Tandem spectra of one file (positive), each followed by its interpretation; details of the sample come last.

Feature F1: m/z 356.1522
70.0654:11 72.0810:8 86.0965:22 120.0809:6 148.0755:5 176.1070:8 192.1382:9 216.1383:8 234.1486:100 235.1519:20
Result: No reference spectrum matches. Ranked ion formulas (unconfirmed): C17H26NO5S+ (97% of fragment height). Small ions: 120.0809 C8H10N+, 86.0965 C5H12N+, 72.0810 C4H10N+, 70.0654 C4H8N+. Often a marker: 86.0965 (leucine or isoleucine immonium); isomers are possible. Eluted at 2.5 min.

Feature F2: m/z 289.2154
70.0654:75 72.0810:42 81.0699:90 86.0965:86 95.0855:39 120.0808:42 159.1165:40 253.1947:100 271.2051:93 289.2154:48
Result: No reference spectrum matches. No confident formula. Losses from the precursor: H2O to 271.2051, 2 H2O to 253.1947. Small ions: 159.1165 C12H15+, 95.0855 C7H11+, 86.0965 C5H12N+, 81.0699 C6H9+, 72.0810 C4H10N+, 70.0654 C4H8N+. Often a marker: 86.0965 (leucine or isoleucine immonium), 70.0654 (proline immonium); isomers are possible. Eluted at 2.5 min.

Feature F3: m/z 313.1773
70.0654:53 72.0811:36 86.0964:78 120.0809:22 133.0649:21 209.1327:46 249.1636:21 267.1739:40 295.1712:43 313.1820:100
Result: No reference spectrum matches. No confident formula. Losses from the precursor: CH2O2 to 267.1739. Small ions: 120.0809 C8H10N+, 86.0964 C5H12N+, 72.0811 C4H10N+, 70.0654 C4H8N+. Often a marker: 120.0809 (phenylalanine immonium), 86.0964 (leucine or isoleucine immonium), 70.0654 (proline immonium); isomers are possible. Eluted at 2.5 min.

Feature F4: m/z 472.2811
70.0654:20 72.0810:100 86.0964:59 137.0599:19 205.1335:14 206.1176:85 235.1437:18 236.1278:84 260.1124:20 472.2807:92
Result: Likely formula C26H37N3O5 ([M+H]+, ion C26H38N3O5+). A better scan would help confirm this. Eluted at 2.5 min.
Structure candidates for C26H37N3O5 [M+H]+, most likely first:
COc1cc(CCC(=O)NCCCN(CCCCN)C(=O)CCc2ccc(O)cc2)ccc1O (in silico) (0.10)
COc1cc(CCC(=O)N(CCCCN)CCCNC(=O)CCc2ccc(O)cc2)ccc1O (in silico) (0.04)
not listed (0.86)
Peak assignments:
m/z 70.0654 C4H8N+
m/z 72.0810 C4H10N+
m/z 86.0964 C5H12N+
m/z 137.0599 C8H9O2+
m/z 205.1335 C12H17N2O+
m/z 206.1176 C12H16NO2+
m/z 235.1437 C13H19N2O2+
m/z 236.1278 C13H18NO3+
m/z 472.2807 precursor

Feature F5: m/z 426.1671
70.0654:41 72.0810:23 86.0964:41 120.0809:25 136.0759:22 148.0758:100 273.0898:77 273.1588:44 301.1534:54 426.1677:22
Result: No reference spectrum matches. No confident formula. Small ions: 120.0809 C8H10N+, 86.0964 C5H12N+, 72.0810 C4H10N+, 70.0654 C4H8N+. Often a marker: 120.0809 (phenylalanine immonium), 70.0654 (proline immonium); isomers are possible. Eluted at 2.5 min.

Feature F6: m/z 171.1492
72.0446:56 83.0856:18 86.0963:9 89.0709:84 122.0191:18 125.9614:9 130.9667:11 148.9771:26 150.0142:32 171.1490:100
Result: [M+H]+ of C9H18N2O; best candidate, uncertain: 3-Cyclohexyl-1,1-dimethylurea, CN(C)C(=O)NC1CCCCC1. Eluted at 2.5 min.
Structure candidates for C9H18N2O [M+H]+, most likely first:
3-Cyclohexyl-1,1-dimethylurea, CN(C)C(=O)NC1CCCCC1 (0.62)
not listed (0.38)
Peak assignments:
m/z 72.0446 C3H6NO+
m/z 83.0856 C6H11+
m/z 86.0963 C5H12N+
m/z 89.0709 C3H9N2O+
m/z 171.1490 precursor

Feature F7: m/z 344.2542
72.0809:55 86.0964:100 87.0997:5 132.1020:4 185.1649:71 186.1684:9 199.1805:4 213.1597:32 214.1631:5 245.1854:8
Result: Tentatively Val-Leu-Ile, CCC(C)C(NC(=O)C(CC(C)C)NC(=O)C(N)C(C)C)C(=O)O or a related isomer (C17H33N3O4, [M+H]+). Likely class: Polypeptides. Eluted at 2.6 min.
Structure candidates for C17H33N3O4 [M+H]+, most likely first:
Val-Ile-Ile, CCC(C)C(NC(=O)C(NC(=O)C(N)C(C)C)C(C)CC)C(=O)O (0.06)
Val-Ile-Leu, CCC(C)C(NC(=O)C(N)C(C)C)C(=O)NC(CC(C)C)C(=O)O (0.04)
Val-Leu-Ile, CCC(C)C(NC(=O)C(CC(C)C)NC(=O)C(N)C(C)C)C(=O)O (0.03)
not listed (0.87)
Peak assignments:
m/z 72.0809 C4H10N+
m/z 86.0964 C5H12N+
m/z 132.1020 C6H14NO2+
m/z 185.1649 C10H21N2O+
m/z 199.1805 C11H23N2O+
m/z 213.1597 C11H21N2O2+
m/z 245.1854 C12H25N2O3+

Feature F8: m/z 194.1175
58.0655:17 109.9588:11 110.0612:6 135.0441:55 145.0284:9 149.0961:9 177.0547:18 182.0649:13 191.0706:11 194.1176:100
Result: Likely formula C11H15NO2 ([M+H]+, ion C11H16NO2+). Eluted at 2.6 min.
Peak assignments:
m/z 58.0655 C3H8N+
m/z 110.0612 C6H8NO+
m/z 135.0441 C8H7O2+
m/z 149.0961 C10H13O+
m/z 194.1176 precursor

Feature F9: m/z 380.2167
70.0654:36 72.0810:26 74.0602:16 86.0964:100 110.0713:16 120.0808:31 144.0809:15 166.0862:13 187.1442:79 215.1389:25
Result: Tentatively Thr-Ile-Phe, CCC(C)C(NC(=O)C(N)C(C)O)C(=O)NC(Cc1ccccc1)C(=O)O or a related isomer (C19H29N3O5, [M+H]+). A better scan would help confirm this. Eluted at 2.6 min.
Structure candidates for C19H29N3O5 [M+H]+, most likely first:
Thr-Ile-Phe, CCC(C)C(NC(=O)C(N)C(C)O)C(=O)NC(Cc1ccccc1)C(=O)O (0.12)
Ile-Thr-Phe, CCC(C)C(N)C(=O)NC(C(=O)NC(Cc1ccccc1)C(=O)O)C(C)O (0.03)
not listed (0.85)
Peak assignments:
m/z 70.0654 C4H8N+
m/z 72.0810 C4H10N+
m/z 74.0602 C3H8NO+
m/z 86.0964 C5H12N+
m/z 110.0713 C5H8N3+
m/z 120.0808 C8H10N+
m/z 144.0809 C10H10N+
m/z 166.0862 C9H12NO2+
m/z 187.1442 C9H19N2O2+
m/z 215.1389 C10H19N2O3+

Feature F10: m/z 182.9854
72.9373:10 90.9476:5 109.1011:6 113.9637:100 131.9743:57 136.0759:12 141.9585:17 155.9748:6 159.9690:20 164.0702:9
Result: Reads as inorganic or metal-containing ion. Eluted at 2.6 min.

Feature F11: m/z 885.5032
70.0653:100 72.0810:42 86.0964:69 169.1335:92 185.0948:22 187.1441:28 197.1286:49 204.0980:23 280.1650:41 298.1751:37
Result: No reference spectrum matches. No confident formula. Small ions: 86.0964 C5H12N+, 72.0810 C4H10N+, 70.0653 C4H8N+. Often a marker: 86.0964 (leucine or isoleucine immonium), 70.0653 (proline immonium); isomers are possible. Eluted at 2.6 min.

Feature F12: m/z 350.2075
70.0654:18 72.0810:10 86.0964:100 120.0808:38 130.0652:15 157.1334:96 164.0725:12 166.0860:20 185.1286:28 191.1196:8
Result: Likely formula C18H27N3O4 ([M+H]+, ion C18H28N3O4+). Likely class: Polypeptides. Eluted at 2.6 min.
Structure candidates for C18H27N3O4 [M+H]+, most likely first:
Ala-Ile-Phe, CCC(C)C(NC(=O)C(C)N)C(=O)NC(Cc1ccccc1)C(=O)O (0.08)
Leu-Ala-Phe, CC(C)CC(N)C(=O)NC(C)C(=O)NC(Cc1ccccc1)C(=O)O (0.05)
not listed (0.87)
Peak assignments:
m/z 70.0654 C4H8N+
m/z 72.0810 C4H10N+
m/z 86.0964 C5H12N+
m/z 120.0808 C8H10N+
m/z 130.0652 C9H8N+
m/z 157.1334 C8H17N2O+
m/z 166.0860 C9H12NO2+
m/z 185.1286 C9H17N2O2+

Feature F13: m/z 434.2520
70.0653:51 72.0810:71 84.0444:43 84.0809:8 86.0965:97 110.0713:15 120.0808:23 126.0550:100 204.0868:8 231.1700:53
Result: Likely formula C19H35N3O8 ([M+H]+, ion C19H36N3O8+). Eluted at 2.6 min.
Peak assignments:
m/z 70.0653 C4H8N+
m/z 72.0810 C4H10N+
m/z 84.0444 C4H6NO+
m/z 84.0809 C5H10N+
m/z 86.0965 C5H12N+
m/z 110.0713 C5H8N3+
m/z 120.0808 C8H10N+
m/z 126.0550 C6H8NO2+
m/z 204.0868 C8H14NO5+
m/z 231.1700 C11H23N2O3+

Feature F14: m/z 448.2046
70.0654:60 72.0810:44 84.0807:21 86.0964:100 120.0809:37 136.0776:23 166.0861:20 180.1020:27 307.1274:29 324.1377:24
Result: Tentative composition C20H31N3NaO7+. Another ion of the same compound would help confirm this. Eluted at 2.6 min.
Peak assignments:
m/z 70.0654 C4H8N+
m/z 72.0810 C4H10N+
m/z 84.0807 C5H10N+
m/z 86.0964 C5H12N+
m/z 120.0809 C8H10N+
m/z 166.0861 C9H12NO2+
m/z 180.1020 C10H14NO2+

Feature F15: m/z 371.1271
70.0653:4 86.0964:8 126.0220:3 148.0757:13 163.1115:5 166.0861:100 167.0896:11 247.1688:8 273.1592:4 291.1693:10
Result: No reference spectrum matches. Ranked ion formulas (unconfirmed): C16H23N2O6S+ (85% of fragment height). Small ions: 86.0964 C5H12N+. Eluted at 2.7 min.

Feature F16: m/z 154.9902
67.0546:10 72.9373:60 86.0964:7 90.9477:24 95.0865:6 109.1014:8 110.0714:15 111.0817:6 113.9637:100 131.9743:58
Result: Reads as inorganic or metal-containing ion. Eluted at 2.7 min.

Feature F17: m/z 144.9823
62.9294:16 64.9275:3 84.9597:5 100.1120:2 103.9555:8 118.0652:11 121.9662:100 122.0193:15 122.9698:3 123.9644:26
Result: Reads as inorganic or metal-containing ion. Eluted at 2.7 min.

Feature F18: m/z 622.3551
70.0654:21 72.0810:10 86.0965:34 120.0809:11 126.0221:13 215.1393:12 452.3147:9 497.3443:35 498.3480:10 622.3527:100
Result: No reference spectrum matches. No confident formula. Small ions: 120.0809 C8H10N+, 86.0965 C5H12N+, 72.0810 C4H10N+, 70.0654 C4H8N+. Often a marker: 120.0809 (phenylalanine immonium), 86.0965 (leucine or isoleucine immonium), 70.0654 (proline immonium); isomers are possible. Eluted at 2.7 min.

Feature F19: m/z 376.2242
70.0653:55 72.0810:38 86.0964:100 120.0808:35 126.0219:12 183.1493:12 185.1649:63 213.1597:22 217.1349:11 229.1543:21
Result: Likely formula C20H29N3O4 ([M+H]+, ion C20H30N3O4+). Eluted at 2.7 min.
Peak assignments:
m/z 70.0653 C4H8N+
m/z 72.0810 C4H10N+
m/z 86.0964 C5H12N+
m/z 120.0808 C8H10N+
m/z 183.1493 C10H19N2O+
m/z 185.1649 C10H21N2O+
m/z 213.1597 C11H21N2O2+
m/z 217.1349 C13H17N2O+
m/z 229.1543 C11H21N2O3+

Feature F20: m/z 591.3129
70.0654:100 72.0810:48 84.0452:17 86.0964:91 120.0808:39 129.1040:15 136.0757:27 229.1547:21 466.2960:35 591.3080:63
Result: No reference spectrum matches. No confident formula. Small ions: 120.0808 C8H10N+, 86.0964 C5H12N+, 84.0452 C4H6NO+, 72.0810 C4H10N+, 70.0654 C4H8N+. Often a marker: 120.0808 (phenylalanine immonium), 86.0964 (leucine or isoleucine immonium), 84.0452 (glutamate or glutamine fragment); isomers are possible. Eluted at 2.7 min.

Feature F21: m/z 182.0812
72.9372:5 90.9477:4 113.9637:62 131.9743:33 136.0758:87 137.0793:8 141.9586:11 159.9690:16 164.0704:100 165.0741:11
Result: Likely formula C9H11NO3 ([M+H]+, ion C9H12NO3+). Eluted at 2.7 min.
Peak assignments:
m/z 136.0758 C8H10NO+
m/z 164.0704 C9H10NO2+

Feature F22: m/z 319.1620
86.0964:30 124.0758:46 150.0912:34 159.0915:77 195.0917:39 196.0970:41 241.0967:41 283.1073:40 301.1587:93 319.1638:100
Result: Tentative composition C17H23N2O4+. A better scan would help confirm this. Eluted at 2.7 min.
Peak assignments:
m/z 86.0964 C5H12N+
m/z 124.0758 C7H10NO+
m/z 150.0912 C9H12NO+
m/z 159.0915 C10H11N2+
m/z 196.0970 C10H14NO3+
m/z 241.0967 C14H13N2O2+
m/z 319.1638 precursor

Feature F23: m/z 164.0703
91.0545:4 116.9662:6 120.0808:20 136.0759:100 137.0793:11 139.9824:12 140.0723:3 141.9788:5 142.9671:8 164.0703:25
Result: Tentatively Tyrosine, NC(Cc1ccc(O)cc1)C(=O)O or a related isomer (C9H11NO3, [M+H-H2O]+). Eluted at 2.7 min.
Structure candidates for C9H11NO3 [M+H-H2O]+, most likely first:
Tyrosine, NC(Cc1ccc(O)cc1)C(=O)O (0.07)
3-Hydroxyphenylalanine, NC(Cc1cccc(O)c1)C(=O)O (0.03)
not listed (0.90)
Peak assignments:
m/z 91.0545 C7H7+
m/z 120.0808 C8H10N+
m/z 136.0759 C8H10NO+
m/z 164.0703 precursor

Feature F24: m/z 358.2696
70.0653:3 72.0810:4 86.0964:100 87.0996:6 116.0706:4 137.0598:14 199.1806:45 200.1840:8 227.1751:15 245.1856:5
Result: Likely formula C18H35N3O4 ([M+H]+, ion C18H36N3O4+). Eluted at 2.7 min.
Structure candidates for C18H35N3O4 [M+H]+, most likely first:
Leu-leu-leu, CC(C)CC(N)C(=O)NC(CC(C)C)C(=O)NC(CC(C)C)C(=O)O (0.15)
Ile-Ile-Ile, CCC(C)C(N)C(=O)NC(C(=O)NC(C(=O)O)C(C)CC)C(C)CC (0.04)
not listed (0.81)
Peak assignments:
m/z 72.0810 C4H10N+
m/z 86.0964 C5H12N+
m/z 116.0706 C5H10NO2+
m/z 137.0598 C8H9O2+
m/z 199.1806 C11H23N2O+
m/z 227.1751 C12H23N2O2+
m/z 245.1856 C12H25N2O3+

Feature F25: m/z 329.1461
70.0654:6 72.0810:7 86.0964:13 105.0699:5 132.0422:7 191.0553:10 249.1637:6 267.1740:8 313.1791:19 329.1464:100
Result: Composition C16H22N2NaO4+; not identified further. Another ion of the same compound would help confirm this. Eluted at 2.7 min.
Peak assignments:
m/z 70.0654 C4H8N+
m/z 72.0810 C4H10N+
m/z 86.0964 C5H12N+
m/z 105.0699 C8H9+
m/z 132.0422 C6H7NNaO+
m/z 329.1464 precursor

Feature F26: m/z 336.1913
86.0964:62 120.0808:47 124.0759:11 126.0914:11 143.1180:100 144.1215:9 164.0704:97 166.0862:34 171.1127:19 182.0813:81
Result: Tentatively Gly-Leu-Phe, CC(C)CC(NC(=O)CN)C(=O)NC(Cc1ccccc1)C(=O)O or a related isomer (C17H25N3O4, [M+H]+). Eluted at 2.7 min.
Structure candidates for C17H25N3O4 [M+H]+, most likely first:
Gly-Leu-Phe, CC(C)CC(NC(=O)CN)C(=O)NC(Cc1ccccc1)C(=O)O (0.14)
Leu-Gly-Phe, CC(C)CC(N)C(=O)NCC(=O)NC(Cc1ccccc1)C(=O)O (0.04)
Gly-Ile-Phe, CCC(C)C(NC(=O)CN)C(=O)NC(Cc1ccccc1)C(=O)O (0.04)
not listed (0.78)
Peak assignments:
m/z 86.0964 C5H12N+
m/z 120.0808 C8H10N+
m/z 124.0759 C7H10NO+
m/z 126.0914 C7H12NO+
m/z 143.1180 C7H15N2O+
m/z 164.0704 C9H10NO2+
m/z 166.0862 C9H12NO2+
m/z 171.1127 C8H15N2O2+
m/z 182.0813 C9H12NO3+

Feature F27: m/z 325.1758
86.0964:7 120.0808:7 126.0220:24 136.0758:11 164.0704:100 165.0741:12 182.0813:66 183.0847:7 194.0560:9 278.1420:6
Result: Tentative composition C19H26NaO3+. Another ion of the same compound would help confirm this. Much of the strong signal is not assigned to this ion. Eluted at 2.7 min.

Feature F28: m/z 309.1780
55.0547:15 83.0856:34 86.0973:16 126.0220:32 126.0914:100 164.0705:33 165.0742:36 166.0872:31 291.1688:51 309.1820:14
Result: Tentative composition C16H25N2O4+. The call may need more than this one scan. Eluted at 2.7 min.
Peak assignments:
m/z 55.0547 C4H7+
m/z 83.0856 C6H11+
m/z 86.0973 C5H12N+
m/z 126.0914 C7H12NO+
m/z 164.0705 C9H10NO2+
m/z 166.0872 C9H12NO2+
m/z 291.1688 C16H23N2O3+
m/z 309.1820 precursor

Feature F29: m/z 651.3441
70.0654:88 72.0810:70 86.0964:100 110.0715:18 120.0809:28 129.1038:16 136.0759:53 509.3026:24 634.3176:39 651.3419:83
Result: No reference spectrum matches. Ranked ion formulas (unconfirmed): C40H48ClN4O2+ (93% of fragment height). Losses from the precursor: NH3 to 634.3176. Small ions: 120.0809 C8H10N+, 86.0964 C5H12N+, 72.0810 C4H10N+, 70.0654 C4H8N+. Often a marker: 120.0809 (phenylalanine immonium), 86.0964 (leucine or isoleucine immonium), 70.0654 (proline immonium); isomers are possible. Eluted at 2.7 min.

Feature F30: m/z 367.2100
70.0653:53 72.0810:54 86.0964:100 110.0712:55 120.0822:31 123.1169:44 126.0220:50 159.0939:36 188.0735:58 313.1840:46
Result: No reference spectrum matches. No confident formula. Small ions: 123.1169 C9H15+, 86.0964 C5H12N+, 72.0810 C4H10N+, 70.0653 C4H8N+. Often a marker: 86.0964 (leucine or isoleucine immonium), 70.0653 (proline immonium); isomers are possible. Eluted at 2.7 min.

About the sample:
Species: Mus musculus
Acquired on: Q-Exactive
Preparation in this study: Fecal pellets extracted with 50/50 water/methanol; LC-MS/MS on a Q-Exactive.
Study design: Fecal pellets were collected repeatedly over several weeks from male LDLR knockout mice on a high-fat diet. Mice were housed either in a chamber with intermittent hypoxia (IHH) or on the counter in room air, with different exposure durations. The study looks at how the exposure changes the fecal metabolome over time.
Latitude and longitude as deposited: 32.84 N, 117.26 W
Time: collection 8
Treatment: intermittent hypoxia (IHH)
Extract: 50/50 water/methanol
Material: feces
Cage: 10
Medium: high-fat diet
Dose: 4 weeks
Genotype: LDLR knockout
Setting: In chamber
Project: Mouse Fecal Metabolites
